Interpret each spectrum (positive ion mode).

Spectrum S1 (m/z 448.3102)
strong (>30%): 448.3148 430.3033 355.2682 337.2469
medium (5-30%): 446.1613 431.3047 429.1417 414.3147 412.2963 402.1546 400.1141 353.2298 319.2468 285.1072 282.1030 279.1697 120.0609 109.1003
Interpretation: Composition C26H42NO5+; not identified further. This scan alone may not settle the call. Some main peaks are unassigned, so the spectrum may be mixed. Retention time: 15.5 min.

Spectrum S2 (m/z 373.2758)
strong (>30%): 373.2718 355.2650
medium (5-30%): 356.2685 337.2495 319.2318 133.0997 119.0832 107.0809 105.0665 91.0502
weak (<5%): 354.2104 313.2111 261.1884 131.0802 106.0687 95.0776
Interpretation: Likely formula C24H36O3 ([M+H]+, ion C24H37O3+). Retention time: 16.3 min.
Peak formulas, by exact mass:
- 133.0997 = C10H13+
- 261.1884 = C17H25O2+
- 337.2495 = C24H33O+ (2 H2O lost)
- 355.2650 = C24H35O2+ (H2O lost)
- 373.2718 = C24H37O3+ (precursor)

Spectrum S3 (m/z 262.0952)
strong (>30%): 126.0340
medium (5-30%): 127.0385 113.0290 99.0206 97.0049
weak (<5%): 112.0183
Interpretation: No formula scored well. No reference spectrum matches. Retention time: 16.1 min.

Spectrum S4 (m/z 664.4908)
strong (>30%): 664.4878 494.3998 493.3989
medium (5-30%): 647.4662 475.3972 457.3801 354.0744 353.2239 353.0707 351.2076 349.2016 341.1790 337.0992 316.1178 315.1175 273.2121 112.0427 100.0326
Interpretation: Ranked ion formulas (unconfirmed): C37H66N3O7+, score 0.45; C35H71NO8P+, score 0.40; C42H66NO5+, score 0.15. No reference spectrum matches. Retention time: 16.3 min.

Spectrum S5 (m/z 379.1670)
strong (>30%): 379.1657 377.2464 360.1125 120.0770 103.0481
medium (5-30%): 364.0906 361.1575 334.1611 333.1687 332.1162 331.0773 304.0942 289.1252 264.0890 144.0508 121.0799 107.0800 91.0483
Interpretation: Mass differences fit H2O to 361.1575. By mass alone: 107.0800 C3H11N2O2+. No formula scored well. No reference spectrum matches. Retention time: 15.4 min.

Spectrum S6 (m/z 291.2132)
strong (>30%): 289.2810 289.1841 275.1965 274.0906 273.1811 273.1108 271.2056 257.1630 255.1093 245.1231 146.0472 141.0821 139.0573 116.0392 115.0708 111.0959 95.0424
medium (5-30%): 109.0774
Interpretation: Mass differences fit HF to 271.2056. No formula scored well. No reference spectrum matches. Retention time: 15.4 min.

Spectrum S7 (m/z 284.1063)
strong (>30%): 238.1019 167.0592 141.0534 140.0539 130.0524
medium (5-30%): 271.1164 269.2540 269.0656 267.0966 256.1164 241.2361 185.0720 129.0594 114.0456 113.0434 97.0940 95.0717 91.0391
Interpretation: Mass differences fit CH2O2 to 238.1019. Ranked ion formulas (unconfirmed): C12H18N3O3S+, score 0.53. The first would be C12H17N3O3S as [M+H]+. Assuming C12H18N3O3S+: assigned ions: 238.1019 C11H16N3OS+, 185.0720 C11H9N2O+, 167.0592 C11H7N2+, 140.0539 C7H10NS+, 113.0434 C6H9S+, 91.0391 C3H7O3+. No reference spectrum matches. Retention time: 15.4 min.

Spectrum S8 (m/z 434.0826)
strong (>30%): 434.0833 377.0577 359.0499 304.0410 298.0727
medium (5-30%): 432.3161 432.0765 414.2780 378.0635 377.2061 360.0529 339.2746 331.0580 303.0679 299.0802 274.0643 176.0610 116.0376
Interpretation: Mass differences fit C2H5NO2 to 359.0499. Ranked ion formulas (unconfirmed): C22H16N3O5S+, score 0.29. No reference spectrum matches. Retention time: 15.4 min.

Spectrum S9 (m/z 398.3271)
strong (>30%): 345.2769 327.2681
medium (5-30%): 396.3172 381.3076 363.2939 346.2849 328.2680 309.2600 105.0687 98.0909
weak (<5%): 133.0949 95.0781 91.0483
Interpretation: Ranked ion formulas (unconfirmed): C23H44NO4+, score 0.63. The first would be C23H43NO4 as [M+H]+. Assuming C23H44NO4+: main product ions: 363.2939 C23H39O3+, 345.2769 C23H37O2+, 327.2681 C23H35O+, 309.2600 C23H33+, 105.0687 C8H9+. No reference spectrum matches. Retention time: 15.4 min.

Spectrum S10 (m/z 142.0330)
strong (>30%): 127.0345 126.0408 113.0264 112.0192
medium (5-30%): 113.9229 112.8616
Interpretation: Ion formula probably C6H8NOS+. Some main peaks are unassigned, so the spectrum may be mixed. Retention time: 15.4 min.

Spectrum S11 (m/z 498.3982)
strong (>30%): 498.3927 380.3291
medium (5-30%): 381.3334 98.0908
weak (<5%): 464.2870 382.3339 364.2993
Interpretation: Ranked ion formulas (unconfirmed): C32H52NO3+, score 0.27. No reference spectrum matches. Retention time: 15.5 min.

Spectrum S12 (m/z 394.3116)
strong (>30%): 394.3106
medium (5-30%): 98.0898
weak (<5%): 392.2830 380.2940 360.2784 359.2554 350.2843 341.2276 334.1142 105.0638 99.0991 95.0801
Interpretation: Likely formula C27H39NO ([M+H]+, ion C27H40NO+). Retention time: 16.1 min.

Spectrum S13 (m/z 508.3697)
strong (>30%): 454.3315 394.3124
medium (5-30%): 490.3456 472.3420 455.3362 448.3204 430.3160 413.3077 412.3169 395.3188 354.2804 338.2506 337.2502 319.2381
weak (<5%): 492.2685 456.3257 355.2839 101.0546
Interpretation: Ranked ion formulas (unconfirmed): C29H50NO6+, score 0.11. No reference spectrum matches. Retention time: 16.4 min.

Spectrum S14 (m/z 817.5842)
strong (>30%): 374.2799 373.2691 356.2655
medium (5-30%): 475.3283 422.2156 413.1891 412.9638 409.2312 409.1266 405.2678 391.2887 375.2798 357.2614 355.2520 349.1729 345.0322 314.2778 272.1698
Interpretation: Ion formula probably C48H81O10+. This scan alone may not settle the call. Retention time: 16.4 min.

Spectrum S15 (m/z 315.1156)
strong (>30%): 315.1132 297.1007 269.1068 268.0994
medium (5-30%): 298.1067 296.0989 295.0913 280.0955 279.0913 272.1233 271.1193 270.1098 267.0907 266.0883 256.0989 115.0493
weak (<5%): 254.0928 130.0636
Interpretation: Likely metal adduct ion. Retention time: 16.3 min.

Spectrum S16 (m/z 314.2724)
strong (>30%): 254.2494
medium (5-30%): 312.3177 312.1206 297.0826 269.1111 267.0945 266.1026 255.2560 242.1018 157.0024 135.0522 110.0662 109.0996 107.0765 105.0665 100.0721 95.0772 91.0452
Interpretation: Ion formula probably C18H36NO3+. Retention time: 16.1 min.
Peak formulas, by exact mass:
- 109.0996 = C8H13+
- 254.2494 = C16H32NO+ (C2H4O2 lost)

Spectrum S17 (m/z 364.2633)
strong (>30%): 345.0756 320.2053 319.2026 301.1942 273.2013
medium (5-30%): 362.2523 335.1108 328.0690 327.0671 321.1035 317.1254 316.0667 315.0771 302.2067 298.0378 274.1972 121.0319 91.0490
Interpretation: Mass differences fit C2H7N to 319.2026, C3H9NO2 to 273.2013. No formula scored well. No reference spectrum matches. Retention time: 16.3 min.

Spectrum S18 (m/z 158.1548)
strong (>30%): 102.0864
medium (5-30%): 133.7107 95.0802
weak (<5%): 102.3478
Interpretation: Ion formula probably C9H20NO+. Some main peaks are unassigned, so the spectrum may be mixed. Retention time: 16.4 min.

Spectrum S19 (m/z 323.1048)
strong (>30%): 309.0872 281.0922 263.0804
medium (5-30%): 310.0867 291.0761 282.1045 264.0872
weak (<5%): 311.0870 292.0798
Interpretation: [M+H]+ of C18H14N2O4; best candidate, uncertain: COC(=O)c1cc2c([nH]c3ccccc32)c(-c2ccc(CO)o2)n1. Retention time: 15.4 min.
Possible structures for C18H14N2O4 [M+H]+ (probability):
- COC(=O)c1cc2c([nH]c3ccccc32)c(-c2ccc(CO)o2)n1, p=60%
- something else, p=40%
Peak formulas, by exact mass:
- 263.0804 = C16H11N2O2+ (C2H4O2 lost)
- 281.0922 = C16H13N2O3+ (C2H2O lost)
- 291.0761 = C17H11N2O3+ (CH4O lost)
- 309.0872 = C17H13N2O4+ (CH2 lost)

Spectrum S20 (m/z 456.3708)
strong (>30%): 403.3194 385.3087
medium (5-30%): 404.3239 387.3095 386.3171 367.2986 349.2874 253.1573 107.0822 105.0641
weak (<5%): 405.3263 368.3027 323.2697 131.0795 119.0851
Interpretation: [M+NH4]+ of C26H46O5; probably CC(CCC(O)CCO)C1CCC2C3C(O)CC4CC(O)CCC4(C)C3CC(O)C12C or a near isomer. Likely class: Steroids and steroid derivatives. Retention time: 15.6 min.
Possible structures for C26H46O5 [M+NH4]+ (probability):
- CC(O)C(O)CCC(C)C1CCC2C3C(O)CC4CC(O)CCC4(C)C3CC(O)C12C, p=25%
- CC(CCC(O)CCO)C1CCC2C3C(O)CC4CC(O)CCC4(C)C3CC(O)C12C, p=22%
- CC(CC(O)CCCO)C1CCC2C3C(O)CC4CC(O)CCC4(C)C3CC(O)C12C, p=3%
- something else, p=50%
Peak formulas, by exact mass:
- 367.2986 = C26H39O+ (H11NO4 lost)
- 385.3087 = C26H41O2+ (H9NO3 lost)
- 387.3095 = C22H43O5+ (C4H7N lost)
- 403.3194 = C26H43O3+ (2 H2O + NH3 lost)

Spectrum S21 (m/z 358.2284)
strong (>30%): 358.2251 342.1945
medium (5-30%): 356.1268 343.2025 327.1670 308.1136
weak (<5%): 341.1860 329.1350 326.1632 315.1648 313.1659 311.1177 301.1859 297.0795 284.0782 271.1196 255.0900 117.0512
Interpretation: Ion formula probably C24H28N3+. Retention time: 15.9 min.
Possible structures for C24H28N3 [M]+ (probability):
- CNc1ccc(C(=C2C=CC(=[N+](C)C)C=C2)c2ccc(N(C)C)cc2)cc1, p=30%
- something else, p=70%
Peak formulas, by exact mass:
- 342.1945 = C23H24N3+ (CH4 lost)
- 358.2251 = C24H28N3+ (precursor)

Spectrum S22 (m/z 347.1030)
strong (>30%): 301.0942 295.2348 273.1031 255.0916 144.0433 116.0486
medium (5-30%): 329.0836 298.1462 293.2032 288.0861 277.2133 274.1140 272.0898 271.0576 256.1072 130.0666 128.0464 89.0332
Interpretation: Mass differences fit CH2O2 to 301.0942, C2H2O3 to 273.1031. No formula scored well. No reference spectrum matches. Retention time: 15.6 min.

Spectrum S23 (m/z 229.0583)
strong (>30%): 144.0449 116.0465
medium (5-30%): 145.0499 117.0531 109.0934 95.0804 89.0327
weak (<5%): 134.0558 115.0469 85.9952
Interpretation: By mass alone: 117.0531 C5H9O3+. Ranked ion formulas (unconfirmed): C7H9N4O5+, score 0.25. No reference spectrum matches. Retention time: 15.9 min.

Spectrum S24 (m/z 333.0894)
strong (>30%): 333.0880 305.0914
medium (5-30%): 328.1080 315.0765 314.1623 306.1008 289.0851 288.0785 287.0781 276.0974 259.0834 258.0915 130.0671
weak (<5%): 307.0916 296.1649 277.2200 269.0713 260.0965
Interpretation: Mass differences fit H2O to 315.0765, CO to 305.0914. Ranked ion formulas (unconfirmed): C16H14FN2O5+, score 0.59; C12H18N2O7P+, score 0.09. The first would be C16H13FN2O5 as [M+H]+. Assuming C16H14FN2O5+: assigned ions: 315.0765 C16H12FN2O4+, 305.0914 C15H14FN2O4+, 269.0713 C15H10FN2O2+, 258.0915 C15H13FNO2+. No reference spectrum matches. Retention time: 15.9 min.

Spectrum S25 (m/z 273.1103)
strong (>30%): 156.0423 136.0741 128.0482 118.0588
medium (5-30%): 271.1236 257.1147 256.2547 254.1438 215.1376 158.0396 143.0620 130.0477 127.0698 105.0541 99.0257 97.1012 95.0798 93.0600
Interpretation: By mass alone: 105.0541 C4H9O3+, 97.1012 C7H13+. No formula scored well. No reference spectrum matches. Retention time: 15.7 min.

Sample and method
Listed for the study as a whole: Salinispora, Pseudomonas stutzeri, Pseudomonas plecoglossicida, Bacillus velezensis
MS platform: micrOTOF-Q II
Preparation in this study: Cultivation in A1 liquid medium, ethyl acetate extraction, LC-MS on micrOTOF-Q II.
Material: culture extract
Extract: ethyl acetate
Medium: A1 liquid medium
Title: Dataset Creation from GNPS Molcular Networking - LOTE03
Tags: Marine, Bacteria
MassIVE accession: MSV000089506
